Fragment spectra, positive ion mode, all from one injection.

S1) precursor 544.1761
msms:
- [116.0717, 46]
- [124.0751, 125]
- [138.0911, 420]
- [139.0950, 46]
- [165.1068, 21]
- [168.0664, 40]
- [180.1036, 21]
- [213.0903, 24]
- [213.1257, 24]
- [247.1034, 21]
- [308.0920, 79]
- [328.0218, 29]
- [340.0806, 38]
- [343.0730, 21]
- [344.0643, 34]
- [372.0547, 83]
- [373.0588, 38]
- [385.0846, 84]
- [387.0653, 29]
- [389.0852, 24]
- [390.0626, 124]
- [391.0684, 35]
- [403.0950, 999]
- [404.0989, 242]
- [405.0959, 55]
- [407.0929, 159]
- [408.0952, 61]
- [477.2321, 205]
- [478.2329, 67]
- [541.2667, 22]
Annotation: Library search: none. No confident formula. Fragments with one fitting formula: 138.0911 C8H12NO+, 124.0751 C7H10NO+. RT = 174 s

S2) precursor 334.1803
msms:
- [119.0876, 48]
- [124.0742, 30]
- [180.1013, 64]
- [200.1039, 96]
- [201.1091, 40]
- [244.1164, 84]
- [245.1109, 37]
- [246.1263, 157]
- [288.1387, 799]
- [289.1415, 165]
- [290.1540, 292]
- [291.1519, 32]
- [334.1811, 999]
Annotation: Tentative composition C22H24NO2+. This ion alone may not settle the call. RT = 259 s

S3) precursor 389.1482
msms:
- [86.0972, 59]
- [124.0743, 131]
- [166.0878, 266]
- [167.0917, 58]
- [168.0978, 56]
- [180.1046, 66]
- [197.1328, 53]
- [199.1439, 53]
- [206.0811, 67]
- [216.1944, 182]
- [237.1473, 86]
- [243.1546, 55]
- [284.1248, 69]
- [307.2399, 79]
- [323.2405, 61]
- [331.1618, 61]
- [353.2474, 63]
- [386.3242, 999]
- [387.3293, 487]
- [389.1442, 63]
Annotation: Composition C22H18N6Na+; not identified further. This ion alone may not settle the call. Much of the strong signal is not assigned to this ion. RT = 265 s

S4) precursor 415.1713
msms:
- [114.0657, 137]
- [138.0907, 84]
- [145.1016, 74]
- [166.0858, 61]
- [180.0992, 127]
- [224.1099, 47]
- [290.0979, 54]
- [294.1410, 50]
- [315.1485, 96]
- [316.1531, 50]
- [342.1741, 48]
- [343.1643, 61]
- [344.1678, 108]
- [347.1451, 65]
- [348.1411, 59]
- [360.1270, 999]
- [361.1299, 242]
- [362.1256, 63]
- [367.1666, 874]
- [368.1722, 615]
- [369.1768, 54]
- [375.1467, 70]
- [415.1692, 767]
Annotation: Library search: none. No confident formula. Neutral losses: CH4S to 367.1666. Fragments with one fitting formula: 138.0907 C8H12NO+, 114.0657 C4H8N3O+. RT = 268 s

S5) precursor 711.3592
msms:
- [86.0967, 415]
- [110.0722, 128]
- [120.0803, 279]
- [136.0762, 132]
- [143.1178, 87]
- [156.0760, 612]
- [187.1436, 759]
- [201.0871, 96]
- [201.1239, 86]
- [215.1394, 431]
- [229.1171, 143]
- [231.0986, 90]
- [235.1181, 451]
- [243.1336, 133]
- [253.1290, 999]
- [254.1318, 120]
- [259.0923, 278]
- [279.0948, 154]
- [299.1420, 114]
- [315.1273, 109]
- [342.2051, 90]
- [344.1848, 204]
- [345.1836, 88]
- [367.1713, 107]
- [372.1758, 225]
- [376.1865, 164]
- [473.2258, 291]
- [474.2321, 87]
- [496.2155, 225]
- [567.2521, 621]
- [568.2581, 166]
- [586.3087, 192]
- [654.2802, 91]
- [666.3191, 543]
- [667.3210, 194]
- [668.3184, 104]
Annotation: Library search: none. No confident formula. Fragments with one fitting formula: 143.1178 C7H15N2O+, 120.0803 C8H10N+, 86.0967 C5H12N+. Possible markers: 120.0803 (phenylalanine immonium), 86.0967 (leucine or isoleucine immonium). RT = 294 s

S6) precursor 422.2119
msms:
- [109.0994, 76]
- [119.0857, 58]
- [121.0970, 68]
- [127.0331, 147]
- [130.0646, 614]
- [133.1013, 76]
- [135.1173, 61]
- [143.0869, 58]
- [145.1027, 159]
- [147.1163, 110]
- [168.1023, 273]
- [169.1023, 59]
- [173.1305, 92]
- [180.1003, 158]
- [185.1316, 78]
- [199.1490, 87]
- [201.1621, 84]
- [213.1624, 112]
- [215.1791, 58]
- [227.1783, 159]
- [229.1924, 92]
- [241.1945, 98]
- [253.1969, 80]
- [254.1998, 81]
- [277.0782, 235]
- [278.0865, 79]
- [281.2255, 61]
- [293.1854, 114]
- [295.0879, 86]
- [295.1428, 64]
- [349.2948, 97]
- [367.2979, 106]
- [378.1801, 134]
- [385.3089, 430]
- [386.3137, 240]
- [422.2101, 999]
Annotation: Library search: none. No confident formula. Fragments with one fitting formula: 147.1163 C11H15+, 133.1013 C10H13+, 130.0646 C9H8N+, 121.0970 C4H13N2O2+, 119.0857 C9H11+. Possible markers: 130.0646 (indole methylene). RT = 304 s

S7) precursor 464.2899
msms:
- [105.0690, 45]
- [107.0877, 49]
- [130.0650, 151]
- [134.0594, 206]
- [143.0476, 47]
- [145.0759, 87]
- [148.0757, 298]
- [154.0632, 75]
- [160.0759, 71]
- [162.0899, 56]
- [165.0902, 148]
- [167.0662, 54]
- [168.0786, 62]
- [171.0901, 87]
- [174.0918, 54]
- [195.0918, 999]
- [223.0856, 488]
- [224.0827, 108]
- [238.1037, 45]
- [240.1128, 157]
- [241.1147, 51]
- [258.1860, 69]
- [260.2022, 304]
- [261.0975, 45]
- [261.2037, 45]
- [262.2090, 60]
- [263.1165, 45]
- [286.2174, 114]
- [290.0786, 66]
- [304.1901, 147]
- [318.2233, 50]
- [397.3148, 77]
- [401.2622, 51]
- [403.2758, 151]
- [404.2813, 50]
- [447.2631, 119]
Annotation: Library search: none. No confident formula. Neutral losses: NH3 to 447.2631. Fragments with one fitting formula: 145.0759 C9H9N2+, 134.0594 C8H8NO+, 130.0650 C9H8N+. Possible markers: 130.0650 (indole methylene). RT = 361 s

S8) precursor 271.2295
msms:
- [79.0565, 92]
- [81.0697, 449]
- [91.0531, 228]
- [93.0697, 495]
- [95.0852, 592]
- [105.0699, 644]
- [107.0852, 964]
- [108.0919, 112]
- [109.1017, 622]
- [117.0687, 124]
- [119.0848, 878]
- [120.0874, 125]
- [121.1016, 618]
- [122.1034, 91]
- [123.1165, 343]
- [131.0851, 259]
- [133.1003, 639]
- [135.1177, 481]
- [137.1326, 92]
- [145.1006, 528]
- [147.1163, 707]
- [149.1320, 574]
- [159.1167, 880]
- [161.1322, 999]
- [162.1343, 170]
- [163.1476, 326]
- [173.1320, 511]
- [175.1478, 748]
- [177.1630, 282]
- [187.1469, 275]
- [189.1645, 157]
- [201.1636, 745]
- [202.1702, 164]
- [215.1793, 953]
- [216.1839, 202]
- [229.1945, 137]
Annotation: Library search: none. No confident formula. RT = 392 s

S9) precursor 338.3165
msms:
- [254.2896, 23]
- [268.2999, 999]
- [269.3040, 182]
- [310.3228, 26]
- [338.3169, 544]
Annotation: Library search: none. Tentative formulas, best first: C20H40N3O+ (score 0.64, explains 54%). If right, neutral C20H39N3O, [M+H]+. RT = 413 s

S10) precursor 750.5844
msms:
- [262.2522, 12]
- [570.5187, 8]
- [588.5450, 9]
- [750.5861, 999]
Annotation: A weak lead: HexCer 36:1;O2, C42H81NO8, [M+Na]+. This ion alone may not settle the call. RT = 615 s

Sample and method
Sample origin: Homo sapiens
MS platform: maXis
Preparation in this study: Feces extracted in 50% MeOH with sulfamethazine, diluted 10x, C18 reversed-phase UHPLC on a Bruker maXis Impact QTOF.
Sample metadata: method: C18 RP-UHPLC, Bruker maXis Impact; material: feces; extract: 50% methanol; clinical group: HIV infection with opioid and methamphetamine addiction
Title: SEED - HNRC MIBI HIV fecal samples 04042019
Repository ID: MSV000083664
